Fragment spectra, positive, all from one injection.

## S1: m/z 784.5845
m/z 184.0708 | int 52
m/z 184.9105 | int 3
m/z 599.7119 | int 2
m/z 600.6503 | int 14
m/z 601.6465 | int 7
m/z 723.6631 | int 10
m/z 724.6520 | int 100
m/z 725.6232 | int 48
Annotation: Ion formula probably C44H83NO8P+. This scan alone may not settle the call. Some main peaks are unassigned, so the spectrum may be mixed. Eluted at 55.7 min.

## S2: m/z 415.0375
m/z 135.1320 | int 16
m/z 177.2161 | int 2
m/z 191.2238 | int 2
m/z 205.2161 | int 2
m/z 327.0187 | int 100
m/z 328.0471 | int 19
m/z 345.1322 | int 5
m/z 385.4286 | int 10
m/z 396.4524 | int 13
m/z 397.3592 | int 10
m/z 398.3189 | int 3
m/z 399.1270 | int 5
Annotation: Likely inorganic or metal-containing ion. This scan alone may not settle the call. Confidence 0.76. Eluted at 54.9 min.

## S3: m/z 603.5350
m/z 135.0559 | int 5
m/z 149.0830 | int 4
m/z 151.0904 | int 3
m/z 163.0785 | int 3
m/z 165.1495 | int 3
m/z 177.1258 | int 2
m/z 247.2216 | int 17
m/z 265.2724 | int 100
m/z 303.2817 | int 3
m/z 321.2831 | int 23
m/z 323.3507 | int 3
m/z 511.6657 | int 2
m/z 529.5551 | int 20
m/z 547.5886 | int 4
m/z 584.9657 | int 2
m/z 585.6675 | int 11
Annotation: Ion formula probably C39H71O4+. Some main peaks are unassigned, so the spectrum may be mixed. Eluted at 56.5 min.

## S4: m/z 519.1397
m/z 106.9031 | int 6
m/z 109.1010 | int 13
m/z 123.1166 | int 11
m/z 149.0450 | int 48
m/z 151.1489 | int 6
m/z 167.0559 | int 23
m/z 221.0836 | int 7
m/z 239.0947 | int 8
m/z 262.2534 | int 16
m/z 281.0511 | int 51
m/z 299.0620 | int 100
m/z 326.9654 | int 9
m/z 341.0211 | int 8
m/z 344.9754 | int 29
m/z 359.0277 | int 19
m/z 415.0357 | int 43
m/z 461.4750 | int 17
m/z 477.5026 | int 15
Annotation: By mass alone: 151.1489 C11H19+, 123.1166 C9H15+, 109.1010 C8H13+. Eluted at 55.0 min.

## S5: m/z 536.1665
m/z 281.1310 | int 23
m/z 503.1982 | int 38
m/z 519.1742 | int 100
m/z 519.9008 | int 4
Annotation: Likely siloxane background ion. This scan alone may not settle the call. Confidence 0.93. Eluted at 54.8 min.

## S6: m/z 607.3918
m/z 383.1411 | int 2
m/z 439.2037 | int 23 | id C26H32O4P+
m/z 495.2657 | int 100 | id C30H40O4P+
m/z 551.3289 | int 28 | id C34H48O4P+
m/z 607.3916 | int 2 | id C38H56O4P+ (precursor)
Annotation: C38H56O4P+; most likely C38H55O4P as [M+H]+. No structure assigned. Confidence 0.88. Eluted at 54.9 min.
Possible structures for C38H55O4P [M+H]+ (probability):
- CC(C)(C)c1ccc(OP(=O)(Oc2ccc(C(C)(C)C)cc2C(C)(C)C)Oc2ccc(C(C)(C)C)cc2C(C)(C)C)cc1 (in silico) (16%)
- (2-tert-butylphenyl) bis(2,4-ditert-butylphenyl) phosphate, CC(C)(C)c1ccc(OP(=O)(Oc2ccccc2C(C)(C)C)Oc2ccc(C(C)(C)C)cc2C(C)(C)C)c(C(C)(C)C)c1 (4%)
- not listed (80%)

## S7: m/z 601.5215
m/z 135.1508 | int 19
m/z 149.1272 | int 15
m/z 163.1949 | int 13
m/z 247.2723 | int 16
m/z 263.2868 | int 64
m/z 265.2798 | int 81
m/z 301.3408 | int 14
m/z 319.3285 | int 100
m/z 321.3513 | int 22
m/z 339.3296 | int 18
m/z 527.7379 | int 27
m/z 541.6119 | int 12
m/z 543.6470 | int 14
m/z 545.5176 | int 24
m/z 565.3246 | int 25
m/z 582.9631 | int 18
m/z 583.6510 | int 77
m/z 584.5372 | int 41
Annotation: Ion formula probably C39H69O4+. This scan alone may not settle the call. Eluted at 54.7 min.

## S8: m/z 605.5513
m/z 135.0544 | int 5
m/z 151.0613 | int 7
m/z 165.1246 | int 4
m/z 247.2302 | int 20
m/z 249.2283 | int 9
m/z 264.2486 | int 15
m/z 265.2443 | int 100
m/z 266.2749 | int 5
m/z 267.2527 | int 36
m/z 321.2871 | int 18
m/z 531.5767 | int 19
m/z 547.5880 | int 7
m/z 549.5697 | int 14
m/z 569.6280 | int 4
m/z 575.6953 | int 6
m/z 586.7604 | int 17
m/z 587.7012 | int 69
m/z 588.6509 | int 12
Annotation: Ion formula probably C39H73O4+. Eluted at 55.1 min.

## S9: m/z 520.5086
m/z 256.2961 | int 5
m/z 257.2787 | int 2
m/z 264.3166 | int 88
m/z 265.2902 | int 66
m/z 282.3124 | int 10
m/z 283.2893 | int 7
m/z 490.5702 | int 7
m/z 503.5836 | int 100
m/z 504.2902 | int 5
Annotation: The ion is C34H66NO2+. This scan alone may not settle the call. Some main peaks are unassigned, so the spectrum may be mixed. Eluted at 55.8 min.

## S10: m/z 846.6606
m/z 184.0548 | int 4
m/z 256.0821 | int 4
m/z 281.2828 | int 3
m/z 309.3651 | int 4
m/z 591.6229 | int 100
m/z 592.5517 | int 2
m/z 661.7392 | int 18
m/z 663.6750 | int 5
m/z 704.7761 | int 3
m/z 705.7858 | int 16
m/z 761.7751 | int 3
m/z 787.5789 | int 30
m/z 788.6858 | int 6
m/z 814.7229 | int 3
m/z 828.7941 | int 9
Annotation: Ion formula probably C54H88NO6+. Eluted at 56.3 min.

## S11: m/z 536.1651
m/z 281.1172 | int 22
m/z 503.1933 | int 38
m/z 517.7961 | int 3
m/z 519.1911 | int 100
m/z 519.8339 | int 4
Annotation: Likely siloxane background ion. This scan alone may not settle the call. Confidence 0.93. Eluted at 55.8 min.

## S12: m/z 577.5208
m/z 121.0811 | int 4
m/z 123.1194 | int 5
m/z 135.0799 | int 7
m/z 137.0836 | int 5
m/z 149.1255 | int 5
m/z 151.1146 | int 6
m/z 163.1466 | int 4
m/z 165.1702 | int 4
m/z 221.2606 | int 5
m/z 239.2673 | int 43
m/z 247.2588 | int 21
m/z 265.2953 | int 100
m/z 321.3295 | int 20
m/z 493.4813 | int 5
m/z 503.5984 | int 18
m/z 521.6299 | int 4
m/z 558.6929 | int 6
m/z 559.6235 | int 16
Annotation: The ion is C37H69O4+. This scan alone may not settle the call. Eluted at 56.1 min.

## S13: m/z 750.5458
m/z 184.0531 | int 6
m/z 359.2829 | int 27 | id C23H37NO2+•
m/z 361.3000 | int 5
m/z 364.2829 | int 27 | id C22H38NO3+
m/z 387.3217 | int 12
m/z 390.3276 | int 18
m/z 392.2942 | int 100
m/z 392.9677 | int 4
m/z 609.6624 | int 3
m/z 732.6538 | int 26
Annotation: Likely the lipid PE 38:4 (C43H78NO8P, [M+H-H2O]+). This scan alone may not settle the call. Confidence 0.71. Eluted at 56.9 min.

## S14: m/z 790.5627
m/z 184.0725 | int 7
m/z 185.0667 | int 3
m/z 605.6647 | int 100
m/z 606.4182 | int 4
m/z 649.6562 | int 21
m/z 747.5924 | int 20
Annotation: Ion formula probably C42H81NO10P+. This scan alone may not settle the call. Some main peaks are unassigned, so the spectrum may be mixed. Eluted at 57.2 min.

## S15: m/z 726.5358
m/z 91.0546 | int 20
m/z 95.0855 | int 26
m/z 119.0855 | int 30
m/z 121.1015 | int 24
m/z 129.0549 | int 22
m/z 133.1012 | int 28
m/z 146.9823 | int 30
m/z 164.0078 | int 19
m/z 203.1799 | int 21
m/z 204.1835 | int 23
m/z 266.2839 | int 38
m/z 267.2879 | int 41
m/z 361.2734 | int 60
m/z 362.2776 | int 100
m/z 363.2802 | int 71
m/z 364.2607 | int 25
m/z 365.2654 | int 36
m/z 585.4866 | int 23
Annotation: By mass alone: 133.1012 C10H13+, 121.1015 C9H13+, 119.0855 C9H11+, 95.0855 C7H11+, 91.0546 C7H7+. Possible markers: 91.0546 (benzyl or tropylium). Eluted at 55.4 min.

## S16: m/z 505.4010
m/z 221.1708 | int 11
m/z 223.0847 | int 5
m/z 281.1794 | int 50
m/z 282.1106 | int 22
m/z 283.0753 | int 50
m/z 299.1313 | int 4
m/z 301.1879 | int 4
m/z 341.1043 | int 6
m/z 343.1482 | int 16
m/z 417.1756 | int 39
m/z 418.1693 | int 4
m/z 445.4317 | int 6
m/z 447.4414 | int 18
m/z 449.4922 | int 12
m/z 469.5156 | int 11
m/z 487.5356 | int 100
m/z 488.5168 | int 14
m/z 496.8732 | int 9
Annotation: Likely siloxane background ion. This scan alone may not settle the call. Confidence 0.93. Eluted at 55.3 min.

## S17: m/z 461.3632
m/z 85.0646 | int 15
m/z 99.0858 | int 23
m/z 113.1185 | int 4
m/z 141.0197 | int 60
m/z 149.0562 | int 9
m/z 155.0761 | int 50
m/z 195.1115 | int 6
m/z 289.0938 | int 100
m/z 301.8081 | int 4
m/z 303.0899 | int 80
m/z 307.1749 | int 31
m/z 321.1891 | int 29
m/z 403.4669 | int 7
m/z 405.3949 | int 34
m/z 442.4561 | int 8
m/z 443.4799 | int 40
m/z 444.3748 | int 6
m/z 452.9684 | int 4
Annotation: Ion formula probably C29H49O4+. This scan alone may not settle the call. Some main peaks are unassigned, so the spectrum may be mixed. Eluted at 54.4 min.

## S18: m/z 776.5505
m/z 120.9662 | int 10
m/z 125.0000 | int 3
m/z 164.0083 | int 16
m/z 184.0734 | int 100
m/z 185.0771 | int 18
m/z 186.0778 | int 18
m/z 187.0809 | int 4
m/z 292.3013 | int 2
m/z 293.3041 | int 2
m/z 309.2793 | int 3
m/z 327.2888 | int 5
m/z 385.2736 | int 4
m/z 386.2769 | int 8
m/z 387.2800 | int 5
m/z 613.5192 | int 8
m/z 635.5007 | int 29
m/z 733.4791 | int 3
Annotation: Ion formula probably C45H77NO7P+. The selected precursor is its M+2 isotope peak. Confidence 0.62. Eluted at 55.4 min.

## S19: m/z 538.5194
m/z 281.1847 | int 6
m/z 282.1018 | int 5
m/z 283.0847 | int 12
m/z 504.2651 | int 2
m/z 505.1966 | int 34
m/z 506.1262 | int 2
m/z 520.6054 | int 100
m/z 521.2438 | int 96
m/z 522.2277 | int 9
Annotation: Ion formula probably C34H68NO3+. Some main peaks are unassigned, so the spectrum may be mixed. Eluted at 55.8 min.

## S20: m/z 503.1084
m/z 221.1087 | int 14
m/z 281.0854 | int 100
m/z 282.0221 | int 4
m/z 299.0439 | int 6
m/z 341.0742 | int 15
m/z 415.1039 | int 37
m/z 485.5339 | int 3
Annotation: Likely siloxane background ion. This scan alone may not settle the call. Confidence 0.93. Eluted at 54.9 min.

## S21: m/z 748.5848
m/z 184.0534 | int 100
m/z 185.0802 | int 2
m/z 227.2202 | int 3
m/z 255.2577 | int 5
m/z 283.2913 | int 7
m/z 311.3133 | int 7
m/z 364.3044 | int 25 | id C19H42NO5+
m/z 385.3182 | int 11
m/z 607.7305 | int 3
m/z 730.6787 | int 6
Annotation: Ion formula probably C41H83NO8P+. Class: Glycerophospholipids. Confidence 0.76. Eluted at 56.3 min.

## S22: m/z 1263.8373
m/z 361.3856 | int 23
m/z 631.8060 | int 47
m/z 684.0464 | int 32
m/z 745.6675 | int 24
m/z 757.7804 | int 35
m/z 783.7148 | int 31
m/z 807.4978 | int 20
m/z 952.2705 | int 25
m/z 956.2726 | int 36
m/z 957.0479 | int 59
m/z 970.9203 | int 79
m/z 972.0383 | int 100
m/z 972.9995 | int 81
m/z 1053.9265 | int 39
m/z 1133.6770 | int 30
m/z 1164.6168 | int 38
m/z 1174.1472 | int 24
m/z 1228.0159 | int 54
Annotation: Ion formula probably C65H126NaO17P2+. Some main peaks are unassigned, so the spectrum may be mixed. Eluted at 54.6 min.

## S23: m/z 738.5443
m/z 361.3175 | int 29
m/z 378.3117 | int 100 | id C20H45NO3P+
m/z 379.0185 | int 6
m/z 720.6595 | int 20
Annotation: The ion is C42H77NO7P+. This scan alone may not settle the call. Confidence 0.91. Eluted at 56.5 min.

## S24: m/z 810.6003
m/z 184.1113 | int 100 | id C13H14N+
m/z 627.6696 | int 3
m/z 750.6825 | int 13
m/z 751.6473 | int 20
Annotation: Tentatively the lipid PC 38:4 (C46H84NO8P, [M+H]+). Confidence 0.63. Eluted at 56.3 min.

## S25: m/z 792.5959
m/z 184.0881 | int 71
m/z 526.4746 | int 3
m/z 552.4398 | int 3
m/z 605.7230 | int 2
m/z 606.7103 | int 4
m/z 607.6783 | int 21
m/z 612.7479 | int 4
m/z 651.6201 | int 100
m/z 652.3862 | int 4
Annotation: Ion formula probably C46H83NO7P+. This scan alone may not settle the call. Eluted at 55.2 min.

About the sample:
Organism: Homo sapiens
MS platform: LTQ Orbitrap Velos
Study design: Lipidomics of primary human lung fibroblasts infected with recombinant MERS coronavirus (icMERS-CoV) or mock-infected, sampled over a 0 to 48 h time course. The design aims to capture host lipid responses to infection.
Material: primary lung fibroblasts
Method: lipidomics LC-MS/MS, HSST3 column, positive mode
Treatment: mock infection (control)
Time: 12 h
Project: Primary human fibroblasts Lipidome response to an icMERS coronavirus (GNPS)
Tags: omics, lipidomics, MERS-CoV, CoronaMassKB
